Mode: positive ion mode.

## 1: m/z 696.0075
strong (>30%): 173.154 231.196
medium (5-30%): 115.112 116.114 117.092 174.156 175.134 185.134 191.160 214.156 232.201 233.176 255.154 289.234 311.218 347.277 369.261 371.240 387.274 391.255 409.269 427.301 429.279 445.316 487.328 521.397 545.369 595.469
Fragments with one fitting formula: 173.154 C10H21O2+, 115.112 C7H15O+. No confident formula. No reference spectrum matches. Observed at 9.3 min.

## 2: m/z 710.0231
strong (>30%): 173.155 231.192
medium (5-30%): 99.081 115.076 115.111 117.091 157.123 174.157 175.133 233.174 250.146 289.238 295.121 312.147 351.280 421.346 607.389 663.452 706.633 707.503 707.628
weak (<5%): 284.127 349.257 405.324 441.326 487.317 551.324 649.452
Fragments with one fitting formula: 157.123 C9H17O2+, 99.081 C6H11O+. No confident formula. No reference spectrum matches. Observed at 9.3 min.

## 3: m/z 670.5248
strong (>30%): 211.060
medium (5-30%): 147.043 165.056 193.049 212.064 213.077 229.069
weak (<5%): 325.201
Likely formula C38H68O8 ([M+NH4]+, ion C38H72NO8+). A better scan would help confirm this. Observed at 9.4 min.
Annotated peaks: 193.049 = C10H9O4+ | 211.060 = C10H11O5+ | 213.077 = C13H11NO2+• | 325.201 = C18H29O5+
Possible structures for C38H68O8 [M+NH4]+ (probability): CCCCCCCCCCCCC(O)C1CCC(C(O)CCCC2OC(C)(C)OC2CCCCCC(O)CC2=CC(C)OC2=O)O1 0.15 | CCCCCCCCCCCCC(O)C1CCC(C(O)CCC2CC(CCCCCC(O)CC3=CC(C)OC3=O)OC(C)(C)O2)O1 0.09 | CCCCCCCCCCCCC1OC(C)(C)OC1CCC(O)C1CCC(CC(O)CCCCCC(O)CC2=CC(C)OC2=O)O1 0.07 | CCCCCCCCCCCCC(O)C1CCC(C(O)CCC(O)C2CCC(CCCCCCC(O)CC3=CC(C)OC3=O)O2)O1 0.04 | not listed 0.65

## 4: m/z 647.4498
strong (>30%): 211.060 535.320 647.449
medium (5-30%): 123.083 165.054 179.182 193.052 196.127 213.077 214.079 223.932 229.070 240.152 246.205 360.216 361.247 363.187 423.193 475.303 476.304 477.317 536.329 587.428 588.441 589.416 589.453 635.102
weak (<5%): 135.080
Likely formula C36H64O8 ([M+Na]+, ion C36H64NaO8+). A better scan would help confirm this. Observed at 9.4 min.
Annotated peaks: 135.080 = C9H11O+ | 165.054 = C9H9O3+ | 211.060 = C10H11O5+ | 229.070 = C10H13O6+ | 475.303 = C26H44NaO6+ (C10H20O2 lost) | 477.317 = C26H46NaO6+ (C10H18O2 lost) | 587.428 = C34H60NaO6+ (C2H4O2 lost) | 588.441 = C36H60O6+• | 647.449 = C36H64NaO8+ precursor

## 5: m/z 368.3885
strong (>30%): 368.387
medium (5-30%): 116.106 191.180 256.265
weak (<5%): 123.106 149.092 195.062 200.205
Best ion formula, uncertain: C24H50NO+. A better scan would help confirm this. Observed at 9.5 min.

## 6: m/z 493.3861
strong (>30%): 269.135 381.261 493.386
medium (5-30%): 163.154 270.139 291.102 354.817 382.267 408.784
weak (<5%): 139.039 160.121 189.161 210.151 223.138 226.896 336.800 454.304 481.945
Likely formula C28H54O5 ([M+Na]+, ion C28H54NaO5+). Observed at 9.5 min.
Annotated peaks: 139.039 = C7H7O3+ | 269.135 = C12H22NaO5+ | 381.261 = C20H38NaO5+ (C8H16 lost) | 493.386 = C28H54NaO5+ precursor
Possible structures for C28H54O5 [M+Na]+ (probability): 2-ethylhexyl 6-[6-(2-ethylhexoxy)-6-oxohexoxy]hexanoate, CCCCC(CC)COC(=O)CCCCCOCCCCCC(=O)OCC(CC)CCCC 0.21 | CCCCC(CC)COC(=O)CC(OCC(CC)CCCC)C(=O)OCC(CC)CCCC (in silico) 0.03 | not listed 0.76

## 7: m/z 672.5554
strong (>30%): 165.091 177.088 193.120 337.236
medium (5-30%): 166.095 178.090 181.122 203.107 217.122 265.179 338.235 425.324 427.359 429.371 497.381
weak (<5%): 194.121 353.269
Best ion formula, uncertain: C42H74NO5+. A better scan would help confirm this. Observed at 9.6 min.
Annotated peaks: 165.091 = C10H13O2+ | 181.122 = C11H17O2+ | 203.107 = C13H15O2+ | 217.122 = C14H17O2+ | 265.179 = C16H25O3+ | 337.236 = C20H33O4+ | 353.269 = C21H37O4+ | 425.324 = C25H45O5+ | 427.359 = C29H47O2+ | 429.371 = C29H49O2+

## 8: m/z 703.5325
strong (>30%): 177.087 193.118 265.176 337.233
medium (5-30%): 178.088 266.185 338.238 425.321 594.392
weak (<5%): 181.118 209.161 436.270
No confident formula. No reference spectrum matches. Observed at 9.6 min.

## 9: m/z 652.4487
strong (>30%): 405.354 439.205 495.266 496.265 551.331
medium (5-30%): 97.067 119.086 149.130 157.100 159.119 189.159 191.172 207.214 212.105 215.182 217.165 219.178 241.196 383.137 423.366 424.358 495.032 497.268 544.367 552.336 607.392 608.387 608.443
Precursor loses C2H7N to 607.392. Fragments with one fitting formula: 119.086 C9H11+. No confident formula. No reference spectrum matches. Observed at 9.6 min.

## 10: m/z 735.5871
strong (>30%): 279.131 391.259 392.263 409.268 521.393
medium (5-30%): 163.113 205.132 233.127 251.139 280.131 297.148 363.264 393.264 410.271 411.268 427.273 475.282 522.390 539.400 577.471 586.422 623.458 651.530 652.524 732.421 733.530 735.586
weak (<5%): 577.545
Best ion formula, uncertain: C43H79N2O7+. Observed at 9.7 min.
Annotated peaks: 251.139 = C13H19N2O3+ | 297.148 = C19H21O3+ | 363.264 = C21H35N2O3+ | 391.259 = C22H35N2O4+ | 409.268 = C22H37N2O5+ | 521.393 = C30H53N2O5+ | 522.390 = C31H54O6+• | 577.545 = C40H69N2+ (C3H10O7 lost) | 651.530 = C38H71N2O6+ (C5H8O lost) | 735.586 = C43H79N2O7+ precursor

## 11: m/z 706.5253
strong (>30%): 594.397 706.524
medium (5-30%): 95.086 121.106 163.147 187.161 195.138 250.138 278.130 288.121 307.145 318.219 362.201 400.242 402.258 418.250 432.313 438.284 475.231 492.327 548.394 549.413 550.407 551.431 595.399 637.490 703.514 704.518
Fragments with one fitting formula: 95.086 C7H11+. No confident formula. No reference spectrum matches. Observed at 9.7 min.

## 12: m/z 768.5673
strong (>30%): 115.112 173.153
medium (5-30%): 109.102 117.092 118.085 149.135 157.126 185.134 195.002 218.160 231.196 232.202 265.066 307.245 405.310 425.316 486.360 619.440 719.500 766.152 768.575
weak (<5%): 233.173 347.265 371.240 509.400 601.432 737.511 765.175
Fragments with one fitting formula: 117.092 C6H13O2+, 115.112 C7H15O+, 109.102 C8H13+. No confident formula. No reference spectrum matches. Observed at 9.7 min.

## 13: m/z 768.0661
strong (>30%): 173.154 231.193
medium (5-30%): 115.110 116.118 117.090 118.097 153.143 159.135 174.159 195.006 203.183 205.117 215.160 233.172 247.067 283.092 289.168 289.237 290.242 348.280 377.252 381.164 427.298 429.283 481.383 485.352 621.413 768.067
Fragments with one fitting formula: 173.154 C10H21O2+, 118.097 C4H12N3O+, 116.118 C5H14N3+. No confident formula. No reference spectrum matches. Observed at 9.7 min.

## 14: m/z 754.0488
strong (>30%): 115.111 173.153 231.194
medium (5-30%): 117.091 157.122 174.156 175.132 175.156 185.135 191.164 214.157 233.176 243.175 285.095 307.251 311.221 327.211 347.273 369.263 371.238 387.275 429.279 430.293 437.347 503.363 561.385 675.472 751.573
Fragments with one fitting formula: 157.122 C9H17O2+, 117.091 C6H13O2+. No confident formula. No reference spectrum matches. Observed at 9.7 min.

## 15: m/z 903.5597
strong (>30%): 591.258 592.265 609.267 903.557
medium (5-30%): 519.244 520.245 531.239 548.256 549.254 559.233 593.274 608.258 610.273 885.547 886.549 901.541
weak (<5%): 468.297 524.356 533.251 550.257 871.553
Likely formula C55H74N4O7 ([M+H]+, ion C55H75N4O7+). Class: Tetrapyrroles and derivatives. Observed at 9.9 min.
Annotated peaks: 524.356 = C29H50NO7+ | 533.251 = C32H37O7+ | 548.256 = C34H34N3O4+ | 559.233 = C34H31N4O4+ | 591.258 = C35H35N4O5+ | 592.265 = C35H36N4O5+• | 593.274 = C35H37N4O5+ | 609.267 = C35H37N4O6+ | 885.547 = C55H73N4O6+ (H2O lost) | 903.557 = C55H75N4O7+ precursor

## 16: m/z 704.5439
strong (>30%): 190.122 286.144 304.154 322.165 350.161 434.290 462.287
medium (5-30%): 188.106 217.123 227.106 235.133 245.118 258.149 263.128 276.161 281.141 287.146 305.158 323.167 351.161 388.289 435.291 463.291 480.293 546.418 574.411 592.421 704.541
Ranked ion formulas (unconfirmed): C42H74NO7+ 0.76. If right, neutral C42H73NO7, [M+H]+. Assuming C42H74NO7+: main product ions: 592.421 C34H58NO7+, 574.411 C34H56NO6+, 480.293 C26H42NO7+, 462.287 C26H40NO6+, 434.290 C25H40NO5+, 350.161 C18H24NO6+, 322.165 C17H24NO5+, 304.154 C17H22NO4+, 286.144 C17H20NO3+, 263.128 C15H19O4+, 258.149 C16H20NO2+, 245.118 C15H17O3+, 235.133 C14H19O3+, 227.106 C15H15O2+, 190.122 C12H16NO+, 188.106 C12H14NO+. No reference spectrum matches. Observed at 10.1 min.

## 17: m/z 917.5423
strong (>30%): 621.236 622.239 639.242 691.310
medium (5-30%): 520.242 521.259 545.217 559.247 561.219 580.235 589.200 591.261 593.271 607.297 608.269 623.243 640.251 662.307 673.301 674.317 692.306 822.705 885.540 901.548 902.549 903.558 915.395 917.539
Likely formula C55H72N4O8 ([M+H]+, ion C55H73N4O8+). A better scan would help confirm this. Observed at 10.2 min.
Annotated peaks: 520.242 = C29H34N3O6+ | 559.247 = C37H35O5+ | 580.235 = C35H34NO7+ | 591.261 = C35H35N4O5+ | 593.271 = C32H39N3O8+• | 621.236 = C35H33N4O7+ | 639.242 = C35H35N4O8+ | 640.251 = C35H36N4O8+• | 673.301 = C40H41N4O6+ | 691.310 = C40H43N4O7+ | 692.306 = C41H44N2O8+• | 917.539 = C55H73N4O8+ precursor

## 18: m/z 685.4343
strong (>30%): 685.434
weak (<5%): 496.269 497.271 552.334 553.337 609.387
Best ion formula, uncertain: C42H63NaO4P+. Another ion of the same compound would help confirm this. Observed at 10.2 min.

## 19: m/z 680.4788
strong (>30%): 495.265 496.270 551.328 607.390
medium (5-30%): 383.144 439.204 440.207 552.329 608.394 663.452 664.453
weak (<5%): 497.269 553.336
Likely Tris(2,4-di-tert-butylphenyl)phosphate, CC(C)(C)c1ccc(OP(=O)(Oc2ccc(C(C)(C)C)cc2C(C)(C)C)Oc2ccc(C(C)(C)C)cc2C(C)(C)C)c(C(C)(C)C)c1 (C42H63O4P, [M+NH4]+). Class: Organic phosphoric acids and derivatives. Observed at 10.3 min.
Annotated peaks: 439.204 = C26H32O4P+ | 495.265 = C30H40O4P+ (C12H27N lost) | 551.328 = C34H48O4P+ (C8H19N lost) | 607.390 = C38H56O4P+ (C4H11N lost) | 663.452 = C42H64O4P+ (NH3 lost)
Possible structures for C42H63O4P [M+NH4]+ (probability): Tris(2,4-di-tert-butylphenyl)phosphate, CC(C)(C)c1ccc(OP(=O)(Oc2ccc(C(C)(C)C)cc2C(C)(C)C)Oc2ccc(C(C)(C)C)cc2C(C)(C)C)c(C(C)(C)C)c1 0.80 | not listed 0.20

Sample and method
Species: Atta texana
Acquired on: maXis
Sample metadata: extract: dichloromethane-methanol (2:1); setting: fungus garden layer B; method: C18 reversed phase LC, maXis Q-TOF, ESI positive; material: fungus garden
Title: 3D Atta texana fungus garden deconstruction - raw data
